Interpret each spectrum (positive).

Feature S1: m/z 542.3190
[104.1058;52 [C5H14NO+] 184.0722;43 483.2506;100 [C23H41NaO7P+ (C3H9N lost)] 524.3120;12 [C26H48NNaO6P+ (H2O lost)] 542.3242;88 [C26H50NNaO7P+ (precursor)]]
Annotation?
Likely formula C26H50NO7P ([M+Na]+, ion C26H50NNaO7P+). Elutes at 2.9 min.

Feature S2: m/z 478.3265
[86.0955;4 [C5H12N+] 163.0140;3 [C5H8O4P+] 184.0706;14 [C5H15NO4P+] 337.2733;65 [C21H37O3+] 419.2581;13 [C21H40O6P+ (C3H9N lost)] 443.2598;5 478.3307;100 [C24H49NO6P+ (precursor)]]
What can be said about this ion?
A weak lead: LPE O-19:2, C24H48NO6P, [M+H]+. Elutes at 2.9 min.

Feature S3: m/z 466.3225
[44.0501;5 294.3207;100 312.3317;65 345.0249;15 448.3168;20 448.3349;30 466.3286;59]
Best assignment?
The ion is C23H49NO6P+. This scan alone may not settle the call. Elutes at 2.9 min.

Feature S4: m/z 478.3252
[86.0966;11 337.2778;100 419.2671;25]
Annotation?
The ion is C24H49NO6P+. This ion alone may not settle the call. Elutes at 2.9 min.

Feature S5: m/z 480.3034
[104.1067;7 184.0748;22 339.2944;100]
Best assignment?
The ion is C23H47NO7P+. Some main peaks are unassigned, so the spectrum may be mixed. Elutes at 2.9 min.

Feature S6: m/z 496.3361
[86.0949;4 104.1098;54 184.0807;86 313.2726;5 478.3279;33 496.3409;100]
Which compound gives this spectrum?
The ion is C24H51NO7P+. Possibly formed in the source. Elutes at 3.0 min.

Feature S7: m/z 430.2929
[85.0663;5 122.0227;5 [C6H4NO2+] 123.0788;9 [C8H11O+] 139.0499;24 213.1677;4 227.1451;9 227.1752;6 229.1571;19 [C16H21O+] 257.1889;7 [C18H25O+] 279.2111;9 [C21H27+] 319.2517;15 337.2506;100 [C24H33O+ (C2H7NO3 lost)] 355.2646;55 [C24H35O2+ (C2H5NO2 lost)] 384.2780;8 412.2869;62 [C26H38NO3+ (H2O lost)] 430.2920;65 [C26H40NO4+ (precursor)]]
What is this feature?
Best ion formula, uncertain: C26H40NO4+. Elutes at 3.0 min.

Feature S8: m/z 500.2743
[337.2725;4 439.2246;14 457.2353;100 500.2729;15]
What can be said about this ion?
Tentative formulas, best first: C25H43NO7P+ 0.20. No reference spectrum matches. Elutes at 3.0 min.

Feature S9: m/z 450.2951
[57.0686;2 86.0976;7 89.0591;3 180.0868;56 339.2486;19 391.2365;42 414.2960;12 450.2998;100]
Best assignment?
The ion is C22H45NO6P+. This ion alone may not settle the call. Elutes at 3.0 min.

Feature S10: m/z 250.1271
[69.0317;15 [C4H5O+] 81.0318;6 [C5H5O+] 85.0293;30 [C4H5O2+] 88.0747;100 [C4H10NO+] 103.0559;6 115.0341;7 120.0760;19 127.0386;7 [C6H7O3+] 130.0863;19 [C6H12NO2+] 131.0480;12 [C9H7O+] 204.0797;12]
What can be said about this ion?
Likely formula C10H19NO6 ([M+H]+, ion C10H20NO6+). Elutes at 3.0 min.
Structure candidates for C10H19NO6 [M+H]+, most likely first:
  2-(hydroxymethyl)-6-morpholin-4-yloxane-3,4,5-triol, OCC1OC(N2CCOCC2)C(O)C(O)C1O (0.09)
  N-[3,4,5-trihydroxy-6-(hydroxymethyl)oxan-2-yl]butanamide, CCCC(=O)NC1OC(CO)C(O)C(O)C1O (0.03)
  none of these (0.88)

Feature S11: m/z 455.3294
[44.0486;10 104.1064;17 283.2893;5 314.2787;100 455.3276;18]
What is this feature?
Low-mass fragments fit 104.1064 C5H14NO+, 44.0486 C2H6N+. No formula scored well. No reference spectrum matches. Elutes at 3.0 min.

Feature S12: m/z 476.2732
[44.0482;13 [C2H6N+] 62.0591;4 [C2H8NO+] 104.1045;7 [C5H14NO+] 304.2590;7 304.2827;4 [C17H38NO3+] 313.2801;9 314.2760;24 335.2592;91 433.2303;100 [C19H39NaO7P+ (C2H5N lost)]]
Best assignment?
A weak lead: LPE 16:0, C21H44NO7P, [M+Na]+. This ion alone may not settle the call. Elutes at 3.0 min.

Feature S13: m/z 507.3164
[71.0593;16 [C3H7N2+] 81.0691;7 [C6H9+] 89.0707;17 [C3H9N2O+] 104.1073;9 [C5H14NO+] 169.0333;5 184.0718;14 [C5H15NO4P+] 243.0747;5 339.2905;100 426.3070;8 451.2873;11 [C21H44N2O6P+ (C3H4O lost)] 451.3059;28 469.3106;22 469.3466;14 469.3702;22 489.2975;18 507.3170;64 [C24H48N2O7P+ (precursor)]]
Annotation?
A weak lead: LPC 14:1, C22H44NO7P, [M+CH3CN+H]+. This ion alone may not settle the call. Elutes at 3.0 min.

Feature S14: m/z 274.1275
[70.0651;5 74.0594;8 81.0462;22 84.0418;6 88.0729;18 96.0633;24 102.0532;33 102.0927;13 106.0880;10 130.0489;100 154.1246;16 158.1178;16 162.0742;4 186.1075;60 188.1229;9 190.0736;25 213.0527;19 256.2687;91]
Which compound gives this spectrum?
Best ion formula, uncertain: C12H20NO6+. Elutes at 3.1 min.

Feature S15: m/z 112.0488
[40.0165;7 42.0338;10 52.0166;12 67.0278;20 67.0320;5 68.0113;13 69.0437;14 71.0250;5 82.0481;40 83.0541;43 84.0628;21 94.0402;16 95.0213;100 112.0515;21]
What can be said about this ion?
Tentatively Cytosine, N=c1ccnc(O)[nH]1 (C4H5N3O, [M+H]+). Elutes at 3.1 min.

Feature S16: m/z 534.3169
[86.0980;7 104.1053;38 [C5H14NO+] 184.0707;48 [C5H15NO4P+] 258.1013;4 516.3070;13 [C26H47NO7P+ (H2O lost)] 516.3378;3 534.3137;100 [C26H49NO8P+ (precursor)]]
What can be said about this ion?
Probably PC 18:2, C26H48NO8P, as [M+H]+. Elutes at 3.1 min.

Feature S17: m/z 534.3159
[86.0977;3 [C5H12N+] 104.1049;43 [C5H14NO+] 133.0646;2 [C9H9O+] 184.0746;40 [C12H10NO+] 263.1086;6 281.1153;17 299.1205;13 [C11H24O7P+] 299.1391;5 [C13H25NaO4P+] 516.3229;45 534.3190;100 [C24H50NNaO8P+ (precursor)]]
Identity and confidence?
The ion is C24H50NNaO8P+. This ion alone may not settle the call. Elutes at 3.1 min.

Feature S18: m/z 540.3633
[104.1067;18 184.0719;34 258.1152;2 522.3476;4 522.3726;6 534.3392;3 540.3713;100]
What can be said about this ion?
Low-mass fragments fit 104.1067 C5H14NO+. Tentative formulas, best first: C26H55NO8P+ 0.30. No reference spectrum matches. Elutes at 3.1 min.

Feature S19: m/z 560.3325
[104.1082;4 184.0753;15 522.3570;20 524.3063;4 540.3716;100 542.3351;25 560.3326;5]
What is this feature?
The ion is C26H52NNaO8P+. This ion alone may not settle the call. Some main peaks are unassigned, so the spectrum may be mixed. Elutes at 3.1 min.

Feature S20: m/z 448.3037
[71.0823;8 145.0980;4 149.0207;6 [C8H5O3+] 213.1616;13 [C16H21+] 309.2630;100 319.2415;20 [C24H31+] 337.2521;32 [C24H33O+] 355.2448;7 [C20H35O5+ (C6H7N lost)] 355.2697;19 373.2713;16 [C24H37O3+ (C2H5NO2 lost)] 402.3007;7 [C25H40NO3+ (CH2O2 lost)] 430.2913;15 [C26H40NO4+ (H2O lost)] 448.3072;15 [C26H42NO5+ (precursor)]]
Which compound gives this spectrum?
The ion is C26H42NO5+. This scan alone may not settle the call. Elutes at 3.1 min.

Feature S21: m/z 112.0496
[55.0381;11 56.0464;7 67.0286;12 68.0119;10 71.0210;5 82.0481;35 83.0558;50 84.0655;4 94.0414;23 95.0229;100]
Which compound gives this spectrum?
The ion is C4H6N3O+. This scan alone may not settle the call. Elutes at 3.1 min.

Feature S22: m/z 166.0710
[43.0295;14 82.0481;7 94.0383;5 [C4H4N3+ (C2H4N2O lost)] 95.0629;5 110.0326;6 [C4H4N3O+ (C2H4N2 lost)] 111.0607;17 135.0309;71 [C5H3N4O+ (CH5N lost)] 148.0772;26 149.0455;100 [C6H5N4O+ (NH3 lost)] 166.0707;34 [C6H8N5O+ (precursor)]]
Annotation?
[M+H]+ of C6H7N5O; a weak lead is 1-Methylguanine, Cn1c(N)nc2nc[nH]c2c1=O or something close to it. Elutes at 3.1 min.
Structure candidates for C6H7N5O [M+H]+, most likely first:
  1-Methylguanine, Cn1c(N)nc2nc[nH]c2c1=O (0.27)
  O6-MeG, COc1nc(N)nc2nc[nH]c12 (0.12)
  Cn1c(=O)[nH]c2[nH]cnc2c1=N (0.12)
  none of these (0.49)

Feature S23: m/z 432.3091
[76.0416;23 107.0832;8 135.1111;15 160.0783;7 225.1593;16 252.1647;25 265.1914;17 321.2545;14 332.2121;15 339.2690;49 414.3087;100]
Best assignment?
Best ion formula, uncertain: C26H42NO4+. Some main peaks are unassigned, so the spectrum may be mixed. Elutes at 3.1 min.

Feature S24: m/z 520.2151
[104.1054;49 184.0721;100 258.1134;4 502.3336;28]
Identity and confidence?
Low-mass fragments fit 104.1054 C5H14NO+. Tentative formulas, best first: C26H34NO10+ 0.11. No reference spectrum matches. Elutes at 3.2 min.

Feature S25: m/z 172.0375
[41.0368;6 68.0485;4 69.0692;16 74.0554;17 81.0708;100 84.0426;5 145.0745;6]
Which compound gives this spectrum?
No formula scored well. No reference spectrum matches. Elutes at 3.2 min.

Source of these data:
Preparation in this study: UPLC-QTOF-MS of vinegar, positive mode.
Study design: Metabolites in vinegar were profiled by UPLC-QTOF-MS.
Method: positive mode UPLC-QTOF
Run type: pooled QC
Data set: Analysis of metabolites in vinegar using UPLC-Qtof-MS
